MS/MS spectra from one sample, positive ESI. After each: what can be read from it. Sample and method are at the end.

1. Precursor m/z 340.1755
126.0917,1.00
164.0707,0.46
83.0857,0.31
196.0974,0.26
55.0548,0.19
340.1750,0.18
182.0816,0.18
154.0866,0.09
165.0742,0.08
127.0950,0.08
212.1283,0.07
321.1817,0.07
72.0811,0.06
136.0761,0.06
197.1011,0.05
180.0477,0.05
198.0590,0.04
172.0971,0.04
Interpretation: Tentative composition C17H26NO6+. This scan alone may not settle the call. Estimated probability 0.81. Elutes at 196 s.
Peak formulas, by exact mass: 340.1750 precursor | 212.1283 C11H18NO3+ | 196.0974 C10H14NO3+ | 182.0816 C9H12NO3+ | 164.0707 C9H10NO2+ | 154.0866 C8H12NO2+ | 136.0761 C8H10NO+ | 126.0917 C7H12NO+ | 83.0857 C6H11+ | 72.0811 C4H10N+ | 55.0548 C4H7+
Structure candidates for C17H25NO6 [M+H]+, most likely first: C=C(C)C(=O)CCC(C)OC(=O)C(=O)OC(C)CNC(=O)C(=C)C, p=14% | not listed, p=86%

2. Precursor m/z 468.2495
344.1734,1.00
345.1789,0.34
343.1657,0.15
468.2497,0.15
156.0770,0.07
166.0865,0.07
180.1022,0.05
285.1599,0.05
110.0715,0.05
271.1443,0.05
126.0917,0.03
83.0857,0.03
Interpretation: Tentative composition C26H34N3O5+. This scan alone may not settle the call. Estimated probability 0.76. Elutes at 195 s.
Peak formulas, by exact mass: 468.2497 precursor | 344.1734 C19H24N2O4+• | 343.1657 C19H23N2O4+ | 285.1599 C17H21N2O2+ | 271.1443 C16H19N2O2+ | 180.1022 C10H14NO2+ | 166.0865 C9H12NO2+ | 156.0770 C6H10N3O2+ | 110.0715 C5H8N3+

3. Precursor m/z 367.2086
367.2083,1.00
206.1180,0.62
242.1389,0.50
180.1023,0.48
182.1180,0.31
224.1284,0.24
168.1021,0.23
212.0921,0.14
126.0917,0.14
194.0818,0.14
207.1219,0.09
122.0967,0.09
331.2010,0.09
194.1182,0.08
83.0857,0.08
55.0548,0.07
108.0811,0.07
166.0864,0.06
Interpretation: Tentative composition C18H32NaO6+. This scan alone may not settle the call. Some main peaks are unassigned, so the spectrum may be mixed. Elutes at 195 s.

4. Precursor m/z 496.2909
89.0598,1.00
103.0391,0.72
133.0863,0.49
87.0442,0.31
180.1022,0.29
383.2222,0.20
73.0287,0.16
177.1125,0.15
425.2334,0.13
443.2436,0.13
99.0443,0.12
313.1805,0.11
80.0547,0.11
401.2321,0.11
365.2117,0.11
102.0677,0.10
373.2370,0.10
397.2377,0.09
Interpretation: Tentative composition C26H42NO8+. Estimated probability 0.59. Elutes at 188 s.
Peak formulas, by exact mass: 443.2436 C26H35O6+ | 425.2334 C26H33O5+ | 401.2321 C24H33O5+ | 397.2377 C25H33O4+ | 383.2222 C24H31O4+ | 373.2370 C23H33O4+ | 365.2117 C24H29O3+ | 180.1022 C10H14NO2+ | 177.1125 C8H17O4+ | 133.0863 C6H13O3+ | 103.0391 C4H7O3+ | 99.0443 C5H7O2+ | 89.0598 C4H9O2+ | 87.0442 C4H7O2+ | 73.0287 C3H5O2+

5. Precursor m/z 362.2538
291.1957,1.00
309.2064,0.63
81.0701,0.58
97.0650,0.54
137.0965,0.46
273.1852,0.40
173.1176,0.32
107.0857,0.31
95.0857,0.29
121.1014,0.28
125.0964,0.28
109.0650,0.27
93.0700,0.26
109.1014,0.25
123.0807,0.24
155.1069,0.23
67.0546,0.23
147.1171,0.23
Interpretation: Tentatively delta14-9-PhytoF, CCC(O)C=CC(O)C1CC(O)C(CCCCCCCC(=O)O)O1 or a related isomer (C18H32O6, [M+NH4]+). Estimated probability 0.59. Elutes at 192 s.
Peak formulas, by exact mass: 309.2064 C18H29O4+ | 291.1957 C18H27O3+ | 273.1852 C18H25O2+ | 173.1176 C9H17O3+ | 155.1069 C9H15O2+ | 147.1171 C11H15+ | 137.0965 C9H13O+ | 125.0964 C8H13O+ | 123.0807 C8H11O+ | 121.1014 C9H13+ | 109.1014 C8H13+ | 109.0650 C7H9O+ | 107.0857 C8H11+ | 97.0650 C6H9O+ | 95.0857 C7H11+ | 93.0700 C7H9+ | 81.0701 C6H9+ | 67.0546 C5H7+
Structure candidates for C18H32O6 [M+NH4]+, most likely first: delta14-10-PhytoF, CCC(O)C=CC1OC(C(O)CCCCCCCC(=O)O)CC1O, p=13% | delta14-9-PhytoF, CCC(O)C=CC(O)C1CC(O)C(CCCCCCCC(=O)O)O1, p=9% | delta10-13-PhytoF, CCC1OC(C(O)C=CC(O)CCCCCCCC(=O)O)CC1O, p=4% | FA 18:2+4O, CCC(O)C1CC(O)C(C=CC(O)CCCCCCCC(=O)O)O1, p=4% | not listed, p=70%

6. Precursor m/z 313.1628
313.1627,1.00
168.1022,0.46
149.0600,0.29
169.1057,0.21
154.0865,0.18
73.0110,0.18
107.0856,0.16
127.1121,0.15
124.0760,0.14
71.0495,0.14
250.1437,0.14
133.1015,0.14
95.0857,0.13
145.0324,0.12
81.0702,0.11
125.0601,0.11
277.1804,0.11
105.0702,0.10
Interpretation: Low-mass fragments fit 154.0865 C8H12NO2+, 133.1015 C10H13+, 127.1121 C8H15O+, 124.0760 C7H10NO+, 107.0856 C8H11+, 105.0702 C8H9+, 95.0857 C7H11+, 81.0702 C6H9+, 71.0495 C4H7O+. Elutes at 181 s.

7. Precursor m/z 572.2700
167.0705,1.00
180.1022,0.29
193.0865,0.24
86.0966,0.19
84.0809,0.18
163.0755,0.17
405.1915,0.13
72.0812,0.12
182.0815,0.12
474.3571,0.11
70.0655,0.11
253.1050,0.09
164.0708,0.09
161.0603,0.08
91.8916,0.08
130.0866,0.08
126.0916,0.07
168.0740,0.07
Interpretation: Tentative composition C27H42NO12+. Estimated probability 0.84. Elutes at 176 s.
Peak formulas, by exact mass: 405.1915 C22H29O7+ | 193.0865 C11H13O3+ | 182.0815 C9H12NO3+ | 180.1022 C10H14NO2+ | 167.0705 C9H11O3+ | 164.0708 C9H10NO2+ | 163.0755 C10H11O2+ | 161.0603 C10H9O2+

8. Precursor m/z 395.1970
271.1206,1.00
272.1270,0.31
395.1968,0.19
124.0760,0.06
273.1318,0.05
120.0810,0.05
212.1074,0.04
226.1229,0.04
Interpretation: Tentative composition C23H27N2O4+. Estimated probability 0.81. Elutes at 178 s.
Peak formulas, by exact mass: 395.1968 precursor | 271.1206 C16H17NO3+• | 124.0760 C7H10NO+ | 120.0810 C8H10N+

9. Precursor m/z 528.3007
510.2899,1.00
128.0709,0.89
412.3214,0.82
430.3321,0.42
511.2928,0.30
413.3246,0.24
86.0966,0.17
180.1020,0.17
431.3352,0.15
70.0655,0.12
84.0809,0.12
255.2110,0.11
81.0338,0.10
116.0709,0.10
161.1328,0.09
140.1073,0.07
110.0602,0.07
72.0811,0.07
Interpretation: Tentative composition C27H46NO7S+. Estimated probability 0.56. Elutes at 177 s.
Peak formulas, by exact mass: 510.2899 C27H44NO6S+ | 430.3321 C27H44NO3+ | 255.2110 C19H27+ | 180.1020 C10H14NO2+ | 161.1328 C12H17+ | 140.1073 C8H14NO+ | 128.0709 C6H10NO2+ | 116.0709 C5H10NO2+ | 110.0602 C6H8NO+ | 86.0966 C5H12N+ | 84.0809 C5H10N+ | 81.0338 C5H5O+ | 72.0811 C4H10N+ | 70.0655 C4H8N+

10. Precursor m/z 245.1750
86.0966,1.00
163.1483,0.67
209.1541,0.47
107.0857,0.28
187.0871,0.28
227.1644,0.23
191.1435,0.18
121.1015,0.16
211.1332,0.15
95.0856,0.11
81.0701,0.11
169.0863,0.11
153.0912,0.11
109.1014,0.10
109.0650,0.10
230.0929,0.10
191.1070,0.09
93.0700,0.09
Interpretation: Neutral losses: H2O to 227.1644, 2 H2O to 209.1541, 3 H2O to 191.1435. Low-mass fragments fit 109.1014 C8H13+, 95.0856 C7H11+, 86.0966 C5H12N+, 81.0701 C6H9+. Elutes at 173 s.

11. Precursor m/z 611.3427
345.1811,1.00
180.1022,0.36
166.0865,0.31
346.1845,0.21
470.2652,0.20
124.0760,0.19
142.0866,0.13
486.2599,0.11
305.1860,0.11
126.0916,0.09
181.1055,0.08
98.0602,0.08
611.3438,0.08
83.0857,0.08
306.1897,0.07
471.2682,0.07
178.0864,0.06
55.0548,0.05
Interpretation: C33H47N4O7+; most likely C33H46N4O7 as [M+H]+. No structure assigned. Likely class: Tetrapyrroles and derivatives. Estimated probability 0.85. Elutes at 188 s.
Peak formulas, by exact mass: 611.3438 precursor | 486.2599 C26H36N3O6+ | 470.2652 C26H36N3O5+ | 345.1811 C19H25N2O4+ | 305.1860 C17H25N2O3+ | 180.1022 C10H14NO2+ | 178.0864 C10H12NO2+ | 166.0865 C9H12NO2+ | 142.0866 C7H12NO2+ | 126.0916 C7H12NO+ | 124.0760 C7H10NO+ | 98.0602 C5H8NO+ | 83.0857 C6H11+ | 55.0548 C4H7+
Structure candidates for C33H46N4O7 [M+H]+, most likely first: CCC1C(C=C2NC(Cc3[nH]c(CC4NC(=O)C(C(C)O)=C4C)c(C)c3CCC(=O)O)=C(CCC(=O)O)C2C)NC(=O)C1C, p=9% | CCC1C(CC2=NC(Cc3[nH]c(CC4NC(=O)C(CCO)=C4C)c(C)c3CCC(=O)O)C(CCC(=O)O)=C2C)NC(=O)C1C (in silico), p=7% | CCC1=C(C)C(Cc2[nH]c(Cc3[nH]c(CC4NC(=O)C(C)C4CCO)c(C)c3CCC(=O)O)c(CCC(=O)O)c2C)NC1=O (in silico), p=4% | not listed, p=80%

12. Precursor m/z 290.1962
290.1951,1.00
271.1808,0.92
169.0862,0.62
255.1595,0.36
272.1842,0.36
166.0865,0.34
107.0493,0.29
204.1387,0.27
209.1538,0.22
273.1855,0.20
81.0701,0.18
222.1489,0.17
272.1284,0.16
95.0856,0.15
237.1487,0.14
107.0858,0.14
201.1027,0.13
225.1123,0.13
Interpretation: Tentative composition C14H28NO5+. This scan alone may not settle the call. Estimated probability 0.82. Elutes at 197 s.
Peak formulas, by exact mass: 290.1951 precursor | 255.1595 C14H23O4+ | 237.1487 C14H21O3+ | 222.1489 C13H20NO2+ | 209.1538 C13H21O2+ | 204.1387 C13H18NO+ | 107.0858 C8H11+ | 107.0493 C7H7O+ | 95.0856 C7H11+ | 81.0701 C6H9+

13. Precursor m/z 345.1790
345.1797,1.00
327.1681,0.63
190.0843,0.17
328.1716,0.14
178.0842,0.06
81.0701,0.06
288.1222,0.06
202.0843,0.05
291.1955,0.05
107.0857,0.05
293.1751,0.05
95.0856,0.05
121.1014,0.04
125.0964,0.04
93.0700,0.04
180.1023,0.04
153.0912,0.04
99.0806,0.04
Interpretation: Formula candidates: C17H26N2NaO4+ (score 0.27, explains 85%). Neutral losses: H2O to 327.1681. Low-mass fragments fit 125.0964 C8H13O+, 121.1014 C9H13+, 107.0857 C8H11+, 99.0806 C6H11O+, 95.0856 C7H11+, 93.0700 C7H9+, 81.0701 C6H9+. Elutes at 185 s.

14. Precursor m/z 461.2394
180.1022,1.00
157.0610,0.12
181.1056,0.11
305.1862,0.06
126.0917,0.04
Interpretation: Formula candidates: C23H33N4O6+ (score 0.56, explains 100%). The first would be C23H32N4O6 as [M+H]+. If C23H33N4O6+: peaks explained: 305.1862 C17H25N2O3+, 180.1022 C10H14NO2+, 157.0610 C6H9N2O3+. Elutes at 191 s.

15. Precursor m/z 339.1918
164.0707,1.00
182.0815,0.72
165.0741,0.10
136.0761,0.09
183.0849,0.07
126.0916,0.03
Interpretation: Formula candidates: C17H27N2O5+ (score 0.81, explains 81%). If C17H27N2O5+: fragment formulas: 182.0815 C9H12NO3+, 164.0707 C9H10NO2+, 136.0761 C8H10NO+. Elutes at 187 s.

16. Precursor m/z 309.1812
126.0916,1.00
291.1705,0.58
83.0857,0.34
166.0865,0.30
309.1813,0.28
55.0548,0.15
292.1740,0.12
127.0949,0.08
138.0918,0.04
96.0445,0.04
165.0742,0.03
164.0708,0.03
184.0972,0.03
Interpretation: Ion formula C16H25N2O4+; adduct and structure open. This scan alone may not settle the call. Estimated probability 0.93. Elutes at 176 s.
Peak formulas, by exact mass: 309.1813 precursor | 291.1705 C16H23N2O3+ | 166.0865 C9H12NO2+ | 126.0916 C7H12NO+ | 83.0857 C6H11+ | 55.0548 C4H7+

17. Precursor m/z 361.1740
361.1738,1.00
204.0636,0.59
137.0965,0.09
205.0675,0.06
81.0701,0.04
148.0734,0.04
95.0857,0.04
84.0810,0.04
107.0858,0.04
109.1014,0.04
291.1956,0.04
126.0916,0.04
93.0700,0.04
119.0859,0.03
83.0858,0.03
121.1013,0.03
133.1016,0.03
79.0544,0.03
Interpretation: Low-mass fragments fit 137.0965 C9H13O+, 126.0916 C7H12NO+, 119.0859 C9H11+, 109.1014 C8H13+, 107.0858 C8H11+, 95.0857 C7H11+, 93.0700 C7H9+, 84.0810 C5H10N+, 81.0701 C6H9+. Elutes at 184 s.

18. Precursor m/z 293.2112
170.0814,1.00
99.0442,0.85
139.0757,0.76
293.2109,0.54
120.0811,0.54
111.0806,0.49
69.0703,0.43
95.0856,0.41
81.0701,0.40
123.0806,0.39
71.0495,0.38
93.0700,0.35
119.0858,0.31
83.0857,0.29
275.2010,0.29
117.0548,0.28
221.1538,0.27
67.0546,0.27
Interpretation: Neutral losses: H2O to 275.2010. Low-mass fragments fit 139.0757 C8H11O2+, 123.0806 C8H11O+, 119.0858 C9H11+, 117.0548 C5H9O3+, 111.0806 C7H11O+, 99.0442 C5H7O2+, 95.0856 C7H11+, 93.0700 C7H9+, 83.0857 C6H11+, 81.0701 C6H9+, 71.0495 C4H7O+, 69.0703 C5H9+, 67.0546 C5H7+. Elutes at 187 s.

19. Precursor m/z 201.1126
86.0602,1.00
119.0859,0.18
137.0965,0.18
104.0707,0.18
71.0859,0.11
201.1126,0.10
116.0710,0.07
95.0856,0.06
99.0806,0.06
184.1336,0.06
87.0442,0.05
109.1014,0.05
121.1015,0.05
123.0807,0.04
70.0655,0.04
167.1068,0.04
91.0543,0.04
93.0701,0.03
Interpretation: C10H17O4+; most likely C10H16O4 as [M+H]+. No structure assigned. Some main peaks are unassigned, so the spectrum may be mixed. Elutes at 177 s.

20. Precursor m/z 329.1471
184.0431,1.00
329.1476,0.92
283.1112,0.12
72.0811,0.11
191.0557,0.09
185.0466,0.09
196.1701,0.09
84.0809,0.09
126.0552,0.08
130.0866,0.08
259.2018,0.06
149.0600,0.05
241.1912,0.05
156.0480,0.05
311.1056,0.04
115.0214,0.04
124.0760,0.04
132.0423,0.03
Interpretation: Ion formula C16H22N2NaO4+; adduct and structure open. Another ion of the same compound would help confirm this. Elutes at 174 s.

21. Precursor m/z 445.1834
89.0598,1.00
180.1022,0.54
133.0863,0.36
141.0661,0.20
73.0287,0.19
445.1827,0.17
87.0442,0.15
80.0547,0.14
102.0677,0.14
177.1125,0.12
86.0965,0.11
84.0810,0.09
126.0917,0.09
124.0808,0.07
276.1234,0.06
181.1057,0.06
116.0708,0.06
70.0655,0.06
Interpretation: Formula candidates: C20H25N6O6+ (score 0.42, explains 89%). Low-mass fragments fit 141.0661 C6H9N2O2+, 133.0863 C6H13O3+, 126.0917 C7H12NO+, 116.0708 C5H10NO2+, 89.0598 C4H9O2+, 87.0442 C4H7O2+, 86.0965 C5H12N+, 84.0810 C5H10N+, 73.0287 C3H5O2+, 70.0655 C4H8N+. Elutes at 182 s.

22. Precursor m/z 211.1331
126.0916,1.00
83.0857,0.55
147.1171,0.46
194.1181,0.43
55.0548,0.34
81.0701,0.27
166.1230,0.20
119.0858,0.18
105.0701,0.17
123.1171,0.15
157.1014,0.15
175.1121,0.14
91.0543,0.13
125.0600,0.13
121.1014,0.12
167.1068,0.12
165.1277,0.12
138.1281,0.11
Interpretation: Ion formula C12H19O3+; adduct and structure open. Estimated probability 1.00. Elutes at 187 s.
Peak formulas, by exact mass: 175.1121 C12H15O+ | 167.1068 C10H15O2+ | 165.1277 C11H17O+ | 157.1014 C12H13+ | 147.1171 C11H15+ | 125.0600 C7H9O2+ | 123.1171 C9H15+ | 121.1014 C9H13+ | 119.0858 C9H11+ | 105.0701 C8H9+ | 91.0543 C7H7+ | 83.0857 C6H11+ | 81.0701 C6H9+ | 55.0548 C4H7+

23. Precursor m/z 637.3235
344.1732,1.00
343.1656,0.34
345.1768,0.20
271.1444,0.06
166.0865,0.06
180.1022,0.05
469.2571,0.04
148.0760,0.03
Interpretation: C34H45N4O8+; most likely C17H22N2O4 as [2M+H]+. No structure assigned. Another ion of the same compound would help confirm this. Estimated probability 0.83. Elutes at 193 s.
Peak formulas, by exact mass: 344.1732 C19H24N2O4+• | 343.1656 C19H23N2O4+ | 271.1444 C16H19N2O2+ | 180.1022 C10H14NO2+ | 166.0865 C9H12NO2+

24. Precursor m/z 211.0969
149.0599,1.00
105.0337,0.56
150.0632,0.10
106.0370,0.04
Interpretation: Tentatively 2-(2-Hydroxyethoxy)ethyl benzoate, O=C(OCCOCCO)c1ccccc1 or a related isomer (C11H14O4, [M+H]+). Likely class: Benzene and substituted derivatives. Estimated probability 0.52. Elutes at 193 s.
Peak formulas, by exact mass: 149.0599 C9H9O2+ | 105.0337 C7H5O+
Structure candidates for C11H14O4 [M+H]+, most likely first: 2-(2-Hydroxyethoxy)ethyl benzoate, O=C(OCCOCCO)c1ccccc1, p=44% | not listed, p=56%

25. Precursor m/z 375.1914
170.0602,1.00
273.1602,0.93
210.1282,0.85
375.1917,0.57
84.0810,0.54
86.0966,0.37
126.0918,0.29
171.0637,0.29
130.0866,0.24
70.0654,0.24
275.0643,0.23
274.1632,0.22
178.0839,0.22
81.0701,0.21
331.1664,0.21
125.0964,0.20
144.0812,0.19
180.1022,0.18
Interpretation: Tentative composition C20H27N2O5+. Estimated probability 0.85. Elutes at 179 s.
Peak formulas, by exact mass: 375.1917 precursor | 331.1664 C18H23N2O4+ | 273.1602 C16H21N2O2+ | 210.1282 C15H16N+ | 180.1022 C10H14NO2+ | 170.0602 C11H8NO+ | 144.0812 C10H10N+ | 130.0866 C6H12NO2+ | 126.0918 C7H12NO+ | 125.0964 C8H13O+ | 86.0966 C5H12N+ | 84.0810 C5H10N+ | 81.0701 C6H9+ | 70.0654 C4H8N+
Structure candidates for C20H28N2O6 [M+H-H2O]+, most likely first: Cinepazet, CCOC(=O)CN1CCN(C(=O)C=Cc2cc(OC)c(OC)c(OC)c2)CC1, p=30% | not listed, p=70%

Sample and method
Sample origin: Homo sapiens
Acquired on: Q Exactive
Study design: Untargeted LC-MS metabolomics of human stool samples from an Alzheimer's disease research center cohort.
Material: stool
Data set: U19 Stanford ADRC Samples
